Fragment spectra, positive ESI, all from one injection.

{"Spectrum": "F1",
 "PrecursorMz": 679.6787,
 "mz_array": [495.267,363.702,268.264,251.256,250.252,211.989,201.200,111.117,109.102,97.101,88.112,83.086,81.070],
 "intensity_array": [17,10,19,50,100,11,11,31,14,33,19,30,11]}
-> Ion formula probably C44H88NO3+. What was isolated is the M+1 isotope of that ion. Eluted at 19.8 min. CE 30.

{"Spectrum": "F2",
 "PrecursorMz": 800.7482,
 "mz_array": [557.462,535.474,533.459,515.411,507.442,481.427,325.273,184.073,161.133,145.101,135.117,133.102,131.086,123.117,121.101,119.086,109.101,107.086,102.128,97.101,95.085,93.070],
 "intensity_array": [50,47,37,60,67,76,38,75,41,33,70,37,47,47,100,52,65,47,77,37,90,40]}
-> Small ions: 135.117 C10H15+, 131.086 C10H11+, 121.101 C9H13+, 119.086 C9H11+, 109.101 C8H13+, 107.086 C8H11+, 102.128 C6H16N+, 97.101 C7H13+, 95.085 C7H11+. No confident formula. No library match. The spectrum may be mixed. Eluted at 19.7 min. CE 30.

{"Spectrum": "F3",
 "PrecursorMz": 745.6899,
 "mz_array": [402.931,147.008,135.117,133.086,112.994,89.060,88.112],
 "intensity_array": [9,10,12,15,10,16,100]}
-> Ion formula probably C48H90NO4+. What was isolated is the M+1 isotope of that ion. Eluted at 19.8 min. CE 30.

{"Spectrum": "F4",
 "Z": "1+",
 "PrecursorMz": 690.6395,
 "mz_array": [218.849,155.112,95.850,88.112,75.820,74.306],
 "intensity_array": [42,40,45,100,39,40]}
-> Ion formula C44H84NO4+; adduct and structure open. This scan alone may not settle the call. Much of the strong signal is not assigned to this ion. Eluted at 19.8 min. CE 30.

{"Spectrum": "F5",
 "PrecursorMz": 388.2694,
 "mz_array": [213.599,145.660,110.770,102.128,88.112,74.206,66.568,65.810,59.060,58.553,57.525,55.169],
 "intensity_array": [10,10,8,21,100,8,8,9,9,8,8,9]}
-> Ion formula probably C20H38NO6+. This scan alone may not settle the call. Eluted at 19.7 min. CE 30.
Peak formulas, by exact mass: 88.112 C5H14N+ | 102.128 C6H16N+

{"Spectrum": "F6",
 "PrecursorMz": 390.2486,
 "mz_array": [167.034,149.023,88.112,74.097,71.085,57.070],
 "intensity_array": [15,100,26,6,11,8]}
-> Small ions: 88.112 C5H14N+, 74.097 C4H12N+, 71.085 C5H11+, 57.070 C4H9+. No confident formula. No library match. The spectrum may be mixed. Eluted at 19.7 min. CE 30.

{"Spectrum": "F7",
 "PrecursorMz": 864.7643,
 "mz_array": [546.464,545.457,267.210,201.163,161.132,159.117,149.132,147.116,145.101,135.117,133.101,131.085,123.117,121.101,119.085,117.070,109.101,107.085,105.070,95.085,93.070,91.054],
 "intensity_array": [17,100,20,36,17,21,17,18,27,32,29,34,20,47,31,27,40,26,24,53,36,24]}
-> Small ions: 161.132 C12H17+, 159.117 C12H15+, 149.132 C11H17+, 147.116 C11H15+, 145.101 C11H13+, 135.117 C10H15+, 133.101 C10H13+, 131.085 C10H11+, 123.117 C9H15+, 121.101 C9H13+, 119.085 C9H11+, 117.070 C9H9+, 109.101 C8H13+, 107.085 C8H11+, 105.070 C8H9+, 95.085 C7H11+, 93.070 C7H9+, 91.054 C7H7+. Commonly read as 91.054 (benzyl or tropylium), though other structures fit. No confident formula. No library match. The spectrum may be mixed. Eluted at 19.7 min. CE 30.

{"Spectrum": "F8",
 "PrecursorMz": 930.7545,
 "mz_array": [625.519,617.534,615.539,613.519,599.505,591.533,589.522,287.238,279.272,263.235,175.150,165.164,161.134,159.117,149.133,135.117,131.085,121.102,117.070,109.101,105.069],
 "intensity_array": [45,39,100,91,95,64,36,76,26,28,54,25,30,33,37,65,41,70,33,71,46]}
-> Ion formula probably C60H100NO6+. The spectrum may be mixed. Eluted at 19.7 min. CE 30.
Peak formulas, by exact mass: 105.069 C8H9+ | 109.101 C8H13+ | 117.070 C9H9+ | 121.102 C9H13+ | 131.085 C10H11+ | 135.117 C10H15+ | 149.133 C11H17+ | 159.117 C12H15+ | 165.164 C12H21+ | 589.522 C41H67NO+• | 591.533 C38H71O4+ | 599.505 C42H65NO+• | 613.519 C40H69O4+ | 625.519 C41H69O4+

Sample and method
Source: Caenorhabditis elegans
MS platform: Thermo Orbitrap ID-X Tribrid
Run details: method: positive mode lipidomics, C18; time: day 1 adult; material: whole worms (day 1 adults); medium: NGM plates with OP50, 51 mM NaCl; genotype: wild type; chromatography: Reversed phase; Thermo Accucore Vanquish C18+ UHPLC (100 x 2.1mm, 1.5um)
Study: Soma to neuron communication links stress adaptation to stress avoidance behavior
